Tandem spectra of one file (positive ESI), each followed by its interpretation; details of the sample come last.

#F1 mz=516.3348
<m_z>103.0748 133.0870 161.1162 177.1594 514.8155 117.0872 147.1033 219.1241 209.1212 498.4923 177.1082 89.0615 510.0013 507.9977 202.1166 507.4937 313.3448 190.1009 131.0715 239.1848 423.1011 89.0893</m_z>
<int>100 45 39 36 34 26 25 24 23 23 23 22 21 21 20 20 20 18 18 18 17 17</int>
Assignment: Low-mass fragments fit 89.0615 C4H9O2+. Possible markers: 89.0615 (polyethylene glycol unit). Eluted at 4.3 min.

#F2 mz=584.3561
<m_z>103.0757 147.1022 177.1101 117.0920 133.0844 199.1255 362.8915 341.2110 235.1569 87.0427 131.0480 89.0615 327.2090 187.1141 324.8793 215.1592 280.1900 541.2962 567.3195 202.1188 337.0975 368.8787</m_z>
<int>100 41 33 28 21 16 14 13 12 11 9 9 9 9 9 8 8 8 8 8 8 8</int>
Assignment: Low-mass fragments fit 89.0615 C4H9O2+, 87.0427 C4H7O2+. Eluted at 4.4 min.

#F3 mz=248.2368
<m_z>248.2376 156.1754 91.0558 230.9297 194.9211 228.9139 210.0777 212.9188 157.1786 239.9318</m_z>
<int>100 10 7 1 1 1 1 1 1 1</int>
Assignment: Tentative composition C17H30N+. A better scan would help confirm this. Confidence 0.86. Eluted at 4.4 min.
Assigned peaks: 248.2376 C17H30N+ (precursor); 156.1754 C10H22N+ (loss of C7H8); 91.0558 C7H7+

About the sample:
Source: Homo sapiens
MS platform: maXis
Sample metadata: clinical group: healthy; method: C18 reverse phase, ESI positive, maXis; material: facial skin swab; extract: ethanol-water 1:1
Title: Shiseido skin samples
